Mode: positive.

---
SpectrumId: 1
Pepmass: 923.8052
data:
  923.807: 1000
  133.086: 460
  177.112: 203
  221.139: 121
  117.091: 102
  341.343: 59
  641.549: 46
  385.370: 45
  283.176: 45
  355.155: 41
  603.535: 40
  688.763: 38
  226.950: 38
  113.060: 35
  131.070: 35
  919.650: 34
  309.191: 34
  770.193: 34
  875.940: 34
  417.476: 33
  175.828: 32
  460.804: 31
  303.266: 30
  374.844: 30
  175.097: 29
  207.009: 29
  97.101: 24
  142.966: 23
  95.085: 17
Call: Tentative composition C58H108NaO6+. The spectrum may be mixed. tR 819 s. CE 35.

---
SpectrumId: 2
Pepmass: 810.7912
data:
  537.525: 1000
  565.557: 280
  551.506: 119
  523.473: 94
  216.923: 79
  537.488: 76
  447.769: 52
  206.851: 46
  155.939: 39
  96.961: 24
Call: Tentative composition C51H104NO5+. tR 819 s. CE 35.

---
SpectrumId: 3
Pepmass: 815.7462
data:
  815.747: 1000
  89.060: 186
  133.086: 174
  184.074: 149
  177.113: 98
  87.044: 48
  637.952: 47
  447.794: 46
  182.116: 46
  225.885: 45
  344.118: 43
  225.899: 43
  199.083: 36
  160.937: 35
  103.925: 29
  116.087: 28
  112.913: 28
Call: By mass alone: 89.060 C4H9O2+, 87.044 C4H7O2+. Often a marker: 89.060 (polyethylene glycol unit); isomers are possible. tR 819 s. CE 35.

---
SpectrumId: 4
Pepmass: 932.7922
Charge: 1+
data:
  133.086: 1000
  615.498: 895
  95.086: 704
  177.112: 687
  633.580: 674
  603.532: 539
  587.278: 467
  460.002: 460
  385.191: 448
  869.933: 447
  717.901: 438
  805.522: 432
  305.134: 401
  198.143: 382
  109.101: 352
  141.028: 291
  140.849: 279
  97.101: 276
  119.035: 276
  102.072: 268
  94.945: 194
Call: Tentative composition C57H106NO8+. tR 820 s. CE 35.

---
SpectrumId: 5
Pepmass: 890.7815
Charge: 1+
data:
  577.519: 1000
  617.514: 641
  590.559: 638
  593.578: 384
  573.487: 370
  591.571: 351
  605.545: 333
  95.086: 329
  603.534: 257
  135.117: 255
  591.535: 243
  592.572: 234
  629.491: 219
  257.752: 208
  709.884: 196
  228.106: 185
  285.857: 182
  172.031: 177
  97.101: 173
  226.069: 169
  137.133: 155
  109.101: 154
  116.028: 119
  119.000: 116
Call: Ion C55H104NO7+, likely [M+NH4]+ of C55H100O7; structure open. Class: Glycerolipids. A better scan would help confirm this. The spectrum may be mixed. tR 820 s. CE 35.

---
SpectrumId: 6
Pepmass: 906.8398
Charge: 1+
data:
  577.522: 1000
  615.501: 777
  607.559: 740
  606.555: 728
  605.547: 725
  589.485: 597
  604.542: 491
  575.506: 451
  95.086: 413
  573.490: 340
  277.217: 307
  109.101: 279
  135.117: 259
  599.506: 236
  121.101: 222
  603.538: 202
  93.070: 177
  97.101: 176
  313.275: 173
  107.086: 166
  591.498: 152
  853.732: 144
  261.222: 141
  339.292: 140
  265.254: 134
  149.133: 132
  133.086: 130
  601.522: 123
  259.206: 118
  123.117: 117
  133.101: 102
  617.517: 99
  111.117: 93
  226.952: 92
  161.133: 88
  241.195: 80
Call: The ion is C57H110NO6+. What was isolated is the M+2 isotope of that ion. The spectrum may be mixed. tR 821 s. CE 35.

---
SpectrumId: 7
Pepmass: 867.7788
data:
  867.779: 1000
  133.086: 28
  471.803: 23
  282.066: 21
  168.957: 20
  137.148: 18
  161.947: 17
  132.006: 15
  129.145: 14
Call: The ion is C55H104NaO5+. Another ion of the same compound would help confirm this. tR 822 s. CE 35.

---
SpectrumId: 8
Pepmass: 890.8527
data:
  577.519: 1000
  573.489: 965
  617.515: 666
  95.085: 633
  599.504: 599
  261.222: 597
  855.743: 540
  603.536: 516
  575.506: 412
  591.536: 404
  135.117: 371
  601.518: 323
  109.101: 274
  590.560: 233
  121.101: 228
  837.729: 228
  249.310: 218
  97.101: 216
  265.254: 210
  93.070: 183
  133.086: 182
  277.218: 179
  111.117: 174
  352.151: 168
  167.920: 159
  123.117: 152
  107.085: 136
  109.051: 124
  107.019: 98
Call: Tentative composition C57H112NO5+. tR 823 s. CE 35.

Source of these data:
Species: Homo sapiens
Instrument: Obitrap ID-X Tribrid
Study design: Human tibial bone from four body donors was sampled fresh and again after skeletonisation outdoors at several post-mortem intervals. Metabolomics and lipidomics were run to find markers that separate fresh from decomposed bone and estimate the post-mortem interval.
This injection: material: tibial bone; clinical group: deceased body donor; method: reversed-phase C18, positive ESI, lipidomics; decomposition stage: Fresh; time: 2-10 days (fresh, pre-placement)
Dataset: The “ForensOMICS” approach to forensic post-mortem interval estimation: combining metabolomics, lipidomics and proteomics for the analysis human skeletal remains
